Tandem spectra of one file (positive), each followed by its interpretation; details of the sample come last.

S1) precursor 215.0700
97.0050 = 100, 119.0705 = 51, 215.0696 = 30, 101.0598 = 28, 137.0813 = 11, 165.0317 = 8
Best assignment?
Low-mass fragments fit 137.0813 C5H13O4+, 119.0705 C5H11O3+. Elutes at 2.5 min.

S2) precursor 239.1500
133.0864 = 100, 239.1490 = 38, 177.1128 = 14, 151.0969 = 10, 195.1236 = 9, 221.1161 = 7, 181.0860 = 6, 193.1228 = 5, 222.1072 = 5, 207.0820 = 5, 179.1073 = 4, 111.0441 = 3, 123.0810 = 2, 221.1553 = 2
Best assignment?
Likely pentaethylene glycol, OCCOCCOCCOCCOCCO (C10H22O6, [M+H]+). Estimated probability 0.89. Elutes at 2.5 min.
Ranked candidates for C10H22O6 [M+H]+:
pentaethylene glycol, OCCOCCOCCOCCOCCO, p=0.89
none of these, p=0.11
Peak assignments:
133.0864: C6H13O3+ from *CCOCCOCCO
151.0969: C6H15O4+ from *OCCOCCOCCO
177.1128: C8H17O4+ from *CCOCCOCCOCCO
195.1236: C8H19O5+ (loss of C2H4O)
239.1490: C10H23O6+ precursor

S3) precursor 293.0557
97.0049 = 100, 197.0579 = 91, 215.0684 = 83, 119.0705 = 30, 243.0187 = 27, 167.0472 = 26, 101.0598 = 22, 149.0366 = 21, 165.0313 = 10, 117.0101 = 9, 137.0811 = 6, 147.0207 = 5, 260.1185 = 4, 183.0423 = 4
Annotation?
Reads as inorganic or metal-containing ion. This scan alone may not settle the call. Estimated probability 0.78. Elutes at 2.5 min.

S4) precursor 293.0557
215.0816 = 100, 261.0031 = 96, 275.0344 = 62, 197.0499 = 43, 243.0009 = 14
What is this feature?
Reads as inorganic or metal-containing ion. This scan alone may not settle the call. Estimated probability 0.78. Elutes at 2.5 min.

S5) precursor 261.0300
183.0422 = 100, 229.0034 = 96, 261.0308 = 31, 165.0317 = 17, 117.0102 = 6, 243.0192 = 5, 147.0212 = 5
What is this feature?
Reads as metal adduct ion. Estimated probability 0.72. Elutes at 2.5 min.

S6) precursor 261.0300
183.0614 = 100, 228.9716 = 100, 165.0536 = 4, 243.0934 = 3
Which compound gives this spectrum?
Reads as metal adduct ion. This scan alone may not settle the call. Estimated probability 0.71. Elutes at 2.5 min.

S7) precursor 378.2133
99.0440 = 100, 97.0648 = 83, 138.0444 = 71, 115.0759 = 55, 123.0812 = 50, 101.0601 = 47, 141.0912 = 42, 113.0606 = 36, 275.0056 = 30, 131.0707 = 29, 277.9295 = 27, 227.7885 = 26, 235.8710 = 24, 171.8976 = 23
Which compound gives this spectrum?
Tentative composition C17H32NO8+. This ion alone may not settle the call. Estimated probability 0.64. Elutes at 2.6 min.
Peak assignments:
97.0648: C6H9O+
99.0440: C5H7O2+
101.0601: C5H9O2+
113.0606: C6H9O2+
115.0759: C6H11O2+
123.0812: C8H11O+
131.0707: C6H11O3+
141.0912: C8H13O2+

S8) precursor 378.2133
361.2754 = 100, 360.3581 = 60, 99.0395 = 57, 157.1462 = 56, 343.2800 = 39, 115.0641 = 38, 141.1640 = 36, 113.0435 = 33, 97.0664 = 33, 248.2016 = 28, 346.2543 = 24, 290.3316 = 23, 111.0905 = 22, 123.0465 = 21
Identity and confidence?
Tentative composition C17H32NO8+. This ion alone may not settle the call. Elutes at 2.6 min.

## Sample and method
Species: Homo sapiens
Instrument: LTQ Velos ETD
Material: blood plasma
Method: LC-MS/MS lipidomics positive mode
Clinical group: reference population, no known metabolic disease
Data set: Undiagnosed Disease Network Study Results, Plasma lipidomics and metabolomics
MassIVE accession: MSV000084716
